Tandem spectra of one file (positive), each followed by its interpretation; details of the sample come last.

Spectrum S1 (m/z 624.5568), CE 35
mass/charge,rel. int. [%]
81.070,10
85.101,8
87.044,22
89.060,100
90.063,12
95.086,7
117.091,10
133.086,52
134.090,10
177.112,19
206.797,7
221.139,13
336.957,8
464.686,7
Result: Small ions: 117.091 C6H13O2+, 95.086 C7H11+, 89.060 C4H9O2+, 87.044 C4H7O2+, 85.101 C6H13+, 81.070 C6H9+. The spectrum may be mixed. RT 5.5 min.

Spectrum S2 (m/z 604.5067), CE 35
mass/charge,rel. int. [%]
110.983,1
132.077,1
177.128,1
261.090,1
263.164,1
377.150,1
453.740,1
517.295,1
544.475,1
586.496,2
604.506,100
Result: Precursor loses H2O to 586.496. Candidate ion formulas, none certain: C36H66N3O4+ (67% of fragment height). The first would be C36H65N3O4 as [M+H]+. Under C36H66N3O4+: assigned ions: 586.496 C36H64N3O3+, 544.475 C35H62NO3+, 263.164 C16H23O3+, 177.128 C12H17O+, 132.077 C4H10N3O2+. RT 5.5 min.

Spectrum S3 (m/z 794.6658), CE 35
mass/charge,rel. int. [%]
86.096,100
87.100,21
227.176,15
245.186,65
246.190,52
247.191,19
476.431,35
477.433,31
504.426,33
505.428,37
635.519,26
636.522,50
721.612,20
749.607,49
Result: Precursor loses C2H7N to 749.607. Small ions: 86.096 C5H12N+. RT 5.5 min.

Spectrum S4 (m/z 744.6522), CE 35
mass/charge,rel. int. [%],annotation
89.060,8,
133.086,11,
151.075,7,C9H11O2+
165.091,5,C10H13O2+
177.113,6,
178.086,4,C10H12NO2+
280.265,4,
298.274,17,C18H36NO2+
313.310,5,C20H41O2+
339.855,4,
726.640,18,C47H84NO4+
727.155,4,
727.553,6,
744.651,100,precursor
Result: Best ion formula, uncertain: C47H86NO5+. (p = 0.77). RT 5.5 min.

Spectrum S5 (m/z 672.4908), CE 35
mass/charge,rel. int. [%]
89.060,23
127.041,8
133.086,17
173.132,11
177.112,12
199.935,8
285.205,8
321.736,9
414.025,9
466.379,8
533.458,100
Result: Small ions: 173.132 C13H17+, 89.060 C4H9O2+. The spectrum may be mixed. RT 5.5 min.

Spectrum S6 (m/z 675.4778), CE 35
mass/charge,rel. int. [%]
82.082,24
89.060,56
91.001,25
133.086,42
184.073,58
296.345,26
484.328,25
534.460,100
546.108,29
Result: Best ion formula, uncertain: C36H69NO8P+. The selected precursor is its M+1 isotope peak. RT 5.5 min.

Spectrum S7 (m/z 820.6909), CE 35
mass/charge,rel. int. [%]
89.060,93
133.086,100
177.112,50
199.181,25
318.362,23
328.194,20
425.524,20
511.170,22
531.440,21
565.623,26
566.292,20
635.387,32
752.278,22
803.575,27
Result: Small ions: 89.060 C4H9O2+. The spectrum may be mixed. RT 5.5 min.

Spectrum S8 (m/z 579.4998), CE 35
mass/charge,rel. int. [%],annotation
85.101,14,C6H13+
87.044,17,C4H7O2+
89.060,100,
95.086,6,C7H11+
97.101,6,C7H13+
117.091,10,C6H13O2+
133.086,66,
177.112,28,
199.126,6,
221.139,10,
265.165,5,
283.176,7,
313.310,5,C20H41O2+
561.489,17,C36H65O4+
Result: Best ion formula, uncertain: C36H67O5+. (p = 0.87) The spectrum may be mixed. RT 5.5 min.

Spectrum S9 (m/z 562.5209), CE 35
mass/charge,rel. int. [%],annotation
89.060,7,
133.086,5,
142.159,15,C9H20N+
158.118,5,C8H16NO2+
219.070,5,
266.285,15,C18H36N+
389.225,4,
406.371,5,
467.566,5,
519.683,4,
526.463,5,
544.471,10,
544.511,17,C36H66NO2+
562.521,100,precursor
Result: Tentatively the lipid Cer 36:3;O2 (C36H67NO3, [M+H]+). (p = 0.59) The spectrum may be mixed. RT 5.5 min.

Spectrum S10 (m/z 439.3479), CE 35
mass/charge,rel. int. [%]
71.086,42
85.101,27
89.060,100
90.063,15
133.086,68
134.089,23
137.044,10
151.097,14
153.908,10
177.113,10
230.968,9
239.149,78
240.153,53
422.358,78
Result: Small ions: 89.060 C4H9O2+, 85.101 C6H13+, 71.086 C5H11+. The spectrum may be mixed. RT 5.5 min.

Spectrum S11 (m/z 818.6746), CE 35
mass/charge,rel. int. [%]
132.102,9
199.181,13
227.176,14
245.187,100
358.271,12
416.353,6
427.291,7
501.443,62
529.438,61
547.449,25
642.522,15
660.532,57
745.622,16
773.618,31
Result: Precursor loses C2H7N to 773.618. Small ions: 132.102 C6H14NO2+. RT 5.5 min.

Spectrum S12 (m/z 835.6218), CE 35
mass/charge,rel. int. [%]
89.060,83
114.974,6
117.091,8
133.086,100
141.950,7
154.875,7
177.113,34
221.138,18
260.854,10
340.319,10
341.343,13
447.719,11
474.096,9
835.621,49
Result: Small ions: 117.091 C6H13O2+, 89.060 C4H9O2+. The spectrum may be mixed. RT 5.5 min.

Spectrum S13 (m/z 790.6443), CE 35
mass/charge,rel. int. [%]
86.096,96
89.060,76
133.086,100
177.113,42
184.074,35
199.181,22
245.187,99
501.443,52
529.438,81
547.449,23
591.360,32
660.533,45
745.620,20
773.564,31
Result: Small ions: 89.060 C4H9O2+, 86.096 C5H12N+. The spectrum may be mixed. RT 5.6 min.

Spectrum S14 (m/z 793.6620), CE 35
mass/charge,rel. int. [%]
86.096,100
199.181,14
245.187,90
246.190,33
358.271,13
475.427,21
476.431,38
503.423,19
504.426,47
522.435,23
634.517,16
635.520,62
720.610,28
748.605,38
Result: Precursor loses C2H7N to 748.605. Small ions: 86.096 C5H12N+. RT 5.6 min.

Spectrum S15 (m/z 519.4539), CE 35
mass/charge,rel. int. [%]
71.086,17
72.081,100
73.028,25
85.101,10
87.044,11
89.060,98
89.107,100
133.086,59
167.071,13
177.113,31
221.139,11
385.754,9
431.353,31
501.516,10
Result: Small ions: 167.071 C9H11O3+, 89.107 C4H13N2+, 89.060 C4H9O2+, 87.044 C4H7O2+, 85.101 C6H13+, 73.028 C3H5O2+, 72.081 C4H10N+, 71.086 C5H11+. The spectrum may be mixed. RT 5.6 min.

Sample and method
Sample origin: Homo sapiens
MS platform: Obitrap ID-X Tribrid
Clinical group: deceased body donor
Decomposition stage: Skeletonised
Time: 219 days post-mortem
Method: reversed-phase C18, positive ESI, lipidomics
Material: tibial bone
Study: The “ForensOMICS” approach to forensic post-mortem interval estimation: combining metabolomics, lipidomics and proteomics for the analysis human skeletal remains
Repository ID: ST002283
